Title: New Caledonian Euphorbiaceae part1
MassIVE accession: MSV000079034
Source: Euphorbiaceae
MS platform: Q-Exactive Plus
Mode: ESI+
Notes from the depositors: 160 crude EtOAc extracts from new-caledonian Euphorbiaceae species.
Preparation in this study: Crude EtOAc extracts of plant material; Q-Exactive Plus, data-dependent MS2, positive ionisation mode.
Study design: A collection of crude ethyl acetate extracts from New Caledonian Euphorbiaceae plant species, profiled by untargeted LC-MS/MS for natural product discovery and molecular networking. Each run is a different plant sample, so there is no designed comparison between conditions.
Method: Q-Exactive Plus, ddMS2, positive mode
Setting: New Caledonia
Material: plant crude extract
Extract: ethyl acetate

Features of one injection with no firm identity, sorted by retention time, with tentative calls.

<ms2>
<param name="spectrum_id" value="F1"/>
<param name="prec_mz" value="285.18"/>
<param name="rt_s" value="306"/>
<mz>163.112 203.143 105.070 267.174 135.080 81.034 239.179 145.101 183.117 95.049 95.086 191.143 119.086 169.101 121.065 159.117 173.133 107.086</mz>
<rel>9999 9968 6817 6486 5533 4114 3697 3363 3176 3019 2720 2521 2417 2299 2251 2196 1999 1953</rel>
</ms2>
By mass alone: 163.112 C11H15O+, 135.080 C9H11O+, 121.065 C8H9O+, 119.086 C9H11+, 107.086 C8H11+, 105.070 C8H9+, 95.086 C7H11+, 95.049 C6H7O+, 81.034 C5H5O+.

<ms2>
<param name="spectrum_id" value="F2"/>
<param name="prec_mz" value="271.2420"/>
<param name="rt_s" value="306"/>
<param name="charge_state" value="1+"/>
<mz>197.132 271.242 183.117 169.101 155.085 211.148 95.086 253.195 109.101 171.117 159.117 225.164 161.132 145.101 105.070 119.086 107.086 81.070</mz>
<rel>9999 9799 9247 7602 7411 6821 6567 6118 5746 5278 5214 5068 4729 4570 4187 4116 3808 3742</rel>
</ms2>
By mass alone: 171.117 C13H15+, 161.132 C12H17+, 119.086 C9H11+, 109.101 C8H13+, 107.086 C8H11+, 105.070 C8H9+, 95.086 C7H11+, 81.070 C6H9+.

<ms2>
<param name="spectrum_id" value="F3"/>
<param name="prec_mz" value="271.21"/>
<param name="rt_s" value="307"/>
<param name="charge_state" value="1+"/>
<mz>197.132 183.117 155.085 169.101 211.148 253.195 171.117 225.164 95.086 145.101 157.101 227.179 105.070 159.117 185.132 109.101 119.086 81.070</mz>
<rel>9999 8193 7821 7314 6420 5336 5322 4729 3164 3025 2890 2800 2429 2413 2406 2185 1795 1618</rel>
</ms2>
By mass alone: 109.101 C8H13+, 95.086 C7H11+, 81.070 C6H9+.

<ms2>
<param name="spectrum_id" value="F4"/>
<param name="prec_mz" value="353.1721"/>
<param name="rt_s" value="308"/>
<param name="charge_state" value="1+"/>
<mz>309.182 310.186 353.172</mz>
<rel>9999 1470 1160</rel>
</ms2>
Unassigned.

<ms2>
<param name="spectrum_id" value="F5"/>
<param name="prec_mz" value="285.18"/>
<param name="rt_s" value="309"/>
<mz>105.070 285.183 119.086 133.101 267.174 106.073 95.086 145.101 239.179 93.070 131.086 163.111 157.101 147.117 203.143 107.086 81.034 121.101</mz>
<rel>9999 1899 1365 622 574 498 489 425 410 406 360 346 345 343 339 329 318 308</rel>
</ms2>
By mass alone: 119.086 C9H11+, 105.070 C8H9+.

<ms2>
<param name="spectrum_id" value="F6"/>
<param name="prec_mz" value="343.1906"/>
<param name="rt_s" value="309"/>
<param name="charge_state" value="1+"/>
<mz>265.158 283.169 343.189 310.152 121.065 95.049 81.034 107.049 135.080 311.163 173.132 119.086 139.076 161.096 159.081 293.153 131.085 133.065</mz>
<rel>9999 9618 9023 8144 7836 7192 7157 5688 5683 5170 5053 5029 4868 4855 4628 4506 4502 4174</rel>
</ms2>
By mass alone: 173.132 C13H17+, 139.076 C8H11O2+, 135.080 C9H11O+, 121.065 C8H9O+, 119.086 C9H11+, 107.049 C7H7O+, 95.049 C6H7O+, 81.034 C5H5O+.

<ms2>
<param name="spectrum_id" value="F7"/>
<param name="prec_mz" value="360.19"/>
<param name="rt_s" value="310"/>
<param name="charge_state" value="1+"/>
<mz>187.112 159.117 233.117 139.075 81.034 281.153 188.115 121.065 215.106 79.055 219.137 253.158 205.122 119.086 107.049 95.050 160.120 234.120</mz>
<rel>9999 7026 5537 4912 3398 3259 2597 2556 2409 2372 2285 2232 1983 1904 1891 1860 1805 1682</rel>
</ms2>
Likely formula C21H26O5 ([M+H]+, ion C21H27O5+). What was isolated is the M+1 isotope of that ion.

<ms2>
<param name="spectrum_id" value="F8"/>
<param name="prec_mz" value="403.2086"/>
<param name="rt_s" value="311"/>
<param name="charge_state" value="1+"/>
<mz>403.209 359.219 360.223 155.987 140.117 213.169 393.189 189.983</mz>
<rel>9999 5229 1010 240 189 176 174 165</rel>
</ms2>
Unassigned.

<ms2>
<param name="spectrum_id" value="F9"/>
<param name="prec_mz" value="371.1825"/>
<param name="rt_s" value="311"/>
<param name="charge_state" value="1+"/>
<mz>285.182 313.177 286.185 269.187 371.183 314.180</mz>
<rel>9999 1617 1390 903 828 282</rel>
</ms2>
No annotation.

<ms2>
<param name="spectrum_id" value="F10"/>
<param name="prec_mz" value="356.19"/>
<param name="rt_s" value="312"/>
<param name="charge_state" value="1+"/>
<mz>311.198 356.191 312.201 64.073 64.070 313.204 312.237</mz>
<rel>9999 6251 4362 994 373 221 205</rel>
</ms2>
Likely formula C20H28O4 ([M+Na]+, ion C20H28NaO4+). What was isolated is the M+1 isotope of that ion.

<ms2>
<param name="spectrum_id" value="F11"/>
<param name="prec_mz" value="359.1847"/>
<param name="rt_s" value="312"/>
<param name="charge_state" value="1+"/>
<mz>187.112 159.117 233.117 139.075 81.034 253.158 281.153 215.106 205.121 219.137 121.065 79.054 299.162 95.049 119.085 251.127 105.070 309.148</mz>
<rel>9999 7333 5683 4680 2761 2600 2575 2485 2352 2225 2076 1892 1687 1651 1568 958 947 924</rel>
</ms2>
By mass alone: 121.065 C8H9O+, 119.085 C9H11+, 105.070 C8H9+, 95.049 C6H7O+, 81.034 C5H5O+, 79.054 C6H7+.

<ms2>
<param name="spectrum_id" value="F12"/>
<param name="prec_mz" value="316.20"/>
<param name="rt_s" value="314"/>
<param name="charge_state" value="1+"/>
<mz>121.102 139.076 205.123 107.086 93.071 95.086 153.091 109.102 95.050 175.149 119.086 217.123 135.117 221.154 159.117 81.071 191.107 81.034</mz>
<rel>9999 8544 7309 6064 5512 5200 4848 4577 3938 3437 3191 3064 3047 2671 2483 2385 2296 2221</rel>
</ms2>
Tentative composition C20H27O3+. What was isolated is the M+1 isotope of that ion.

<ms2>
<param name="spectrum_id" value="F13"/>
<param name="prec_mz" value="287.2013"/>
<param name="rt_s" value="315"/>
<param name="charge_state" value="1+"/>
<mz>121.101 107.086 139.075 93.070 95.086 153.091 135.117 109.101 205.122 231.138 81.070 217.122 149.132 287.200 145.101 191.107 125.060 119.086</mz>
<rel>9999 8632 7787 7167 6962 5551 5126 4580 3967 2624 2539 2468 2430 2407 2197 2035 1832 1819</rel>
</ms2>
By mass alone: 149.132 C11H17+, 125.060 C7H9O2+, 119.086 C9H11+, 109.101 C8H13+, 107.086 C8H11+, 95.086 C7H11+, 93.070 C7H9+, 81.070 C6H9+.

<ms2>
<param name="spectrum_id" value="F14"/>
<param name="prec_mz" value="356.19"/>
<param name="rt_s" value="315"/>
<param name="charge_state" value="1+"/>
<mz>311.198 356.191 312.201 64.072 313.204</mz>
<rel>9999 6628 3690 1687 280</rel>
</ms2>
Likely formula C20H28O4 ([M+Na]+, ion C20H28NaO4+). What was isolated is the M+1 isotope of that ion.

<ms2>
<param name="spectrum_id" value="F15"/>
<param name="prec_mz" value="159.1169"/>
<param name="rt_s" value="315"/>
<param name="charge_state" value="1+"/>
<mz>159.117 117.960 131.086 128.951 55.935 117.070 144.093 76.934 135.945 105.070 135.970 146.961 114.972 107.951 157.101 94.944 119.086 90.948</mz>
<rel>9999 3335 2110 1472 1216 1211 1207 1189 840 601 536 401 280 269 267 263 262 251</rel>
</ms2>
By mass alone: 157.101 C12H13+, 119.086 C9H11+, 117.070 C9H9+, 105.070 C8H9+.

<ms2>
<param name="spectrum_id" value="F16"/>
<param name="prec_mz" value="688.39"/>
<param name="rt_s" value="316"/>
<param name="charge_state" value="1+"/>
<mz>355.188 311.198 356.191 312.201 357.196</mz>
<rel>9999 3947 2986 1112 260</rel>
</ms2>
Ion formula C40H56NaO8+; adduct and structure open. What was isolated is the M+1 isotope of that ion.

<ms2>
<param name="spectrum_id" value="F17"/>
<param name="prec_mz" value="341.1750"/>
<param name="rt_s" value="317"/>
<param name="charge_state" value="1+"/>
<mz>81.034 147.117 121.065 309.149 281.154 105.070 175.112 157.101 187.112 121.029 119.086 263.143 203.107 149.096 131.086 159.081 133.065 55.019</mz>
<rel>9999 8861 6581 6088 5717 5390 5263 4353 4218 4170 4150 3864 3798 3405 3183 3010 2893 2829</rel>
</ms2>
By mass alone: 157.101 C12H13+, 149.096 C10H13O+, 121.065 C8H9O+, 119.086 C9H11+, 105.070 C8H9+, 81.034 C5H5O+.

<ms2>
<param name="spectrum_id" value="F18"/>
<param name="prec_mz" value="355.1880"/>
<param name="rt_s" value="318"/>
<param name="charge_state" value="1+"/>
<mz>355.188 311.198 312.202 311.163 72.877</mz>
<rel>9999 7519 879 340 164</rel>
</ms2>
No annotation.

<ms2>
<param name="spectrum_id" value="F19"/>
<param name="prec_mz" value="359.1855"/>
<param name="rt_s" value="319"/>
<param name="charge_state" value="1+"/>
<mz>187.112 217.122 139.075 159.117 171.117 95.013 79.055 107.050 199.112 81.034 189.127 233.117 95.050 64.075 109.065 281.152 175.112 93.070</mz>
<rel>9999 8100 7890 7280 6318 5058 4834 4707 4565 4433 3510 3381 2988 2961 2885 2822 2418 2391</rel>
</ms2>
By mass alone: 171.117 C13H15+, 109.065 C7H9O+, 107.050 C7H7O+, 95.050 C6H7O+, 95.013 C5H3O2+, 93.070 C7H9+, 81.034 C5H5O+, 79.055 C6H7+.

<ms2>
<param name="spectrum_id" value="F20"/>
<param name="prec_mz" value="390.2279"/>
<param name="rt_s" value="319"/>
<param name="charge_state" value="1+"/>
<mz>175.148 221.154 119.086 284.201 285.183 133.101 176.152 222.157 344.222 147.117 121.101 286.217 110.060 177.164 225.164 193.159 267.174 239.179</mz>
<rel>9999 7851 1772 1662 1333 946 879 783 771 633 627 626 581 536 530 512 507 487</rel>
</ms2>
By mass alone: 119.086 C9H11+, 110.060 C6H8NO+.

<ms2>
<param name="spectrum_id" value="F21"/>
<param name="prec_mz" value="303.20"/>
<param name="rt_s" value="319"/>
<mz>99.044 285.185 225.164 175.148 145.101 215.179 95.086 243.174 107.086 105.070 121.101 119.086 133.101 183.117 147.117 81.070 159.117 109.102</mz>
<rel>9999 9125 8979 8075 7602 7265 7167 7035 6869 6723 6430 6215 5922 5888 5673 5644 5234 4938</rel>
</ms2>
By mass alone: 109.102 C8H13+, 99.044 C5H7O2+, 95.086 C7H11+, 81.070 C6H9+.

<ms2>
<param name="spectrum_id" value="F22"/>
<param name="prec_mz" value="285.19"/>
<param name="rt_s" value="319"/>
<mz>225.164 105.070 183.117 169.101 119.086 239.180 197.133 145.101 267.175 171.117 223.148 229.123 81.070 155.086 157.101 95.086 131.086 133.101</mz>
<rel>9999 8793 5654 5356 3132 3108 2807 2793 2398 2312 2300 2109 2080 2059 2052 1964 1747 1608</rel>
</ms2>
By mass alone: 95.086 C7H11+, 81.070 C6H9+.

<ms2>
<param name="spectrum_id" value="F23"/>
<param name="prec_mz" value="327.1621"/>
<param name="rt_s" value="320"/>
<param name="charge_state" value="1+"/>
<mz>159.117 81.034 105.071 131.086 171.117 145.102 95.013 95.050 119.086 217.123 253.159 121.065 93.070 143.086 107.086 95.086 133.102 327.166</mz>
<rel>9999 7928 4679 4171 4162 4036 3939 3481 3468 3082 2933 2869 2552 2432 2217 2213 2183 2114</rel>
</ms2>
By mass alone: 171.117 C13H15+, 143.086 C11H11+, 121.065 C8H9O+, 119.086 C9H11+, 95.086 C7H11+, 95.013 C5H3O2+, 93.070 C7H9+, 81.034 C5H5O+.

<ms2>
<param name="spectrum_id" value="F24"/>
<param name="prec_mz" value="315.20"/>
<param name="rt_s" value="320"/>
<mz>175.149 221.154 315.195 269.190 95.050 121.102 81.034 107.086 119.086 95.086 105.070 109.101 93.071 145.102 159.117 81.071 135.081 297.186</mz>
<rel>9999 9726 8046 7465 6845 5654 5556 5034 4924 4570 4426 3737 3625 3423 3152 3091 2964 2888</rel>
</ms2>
By mass alone: 109.101 C8H13+, 107.086 C8H11+, 105.070 C8H9+, 95.050 C6H7O+.

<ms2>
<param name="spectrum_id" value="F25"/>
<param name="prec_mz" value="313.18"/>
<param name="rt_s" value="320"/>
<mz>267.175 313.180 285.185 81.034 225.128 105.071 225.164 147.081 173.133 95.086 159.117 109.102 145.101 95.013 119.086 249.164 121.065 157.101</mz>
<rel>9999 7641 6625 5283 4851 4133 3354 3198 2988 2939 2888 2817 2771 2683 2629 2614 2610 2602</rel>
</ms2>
By mass alone: 173.133 C13H17+, 157.101 C12H13+, 121.065 C8H9O+, 119.086 C9H11+, 109.102 C8H13+, 105.071 C8H9+, 95.013 C5H3O2+.
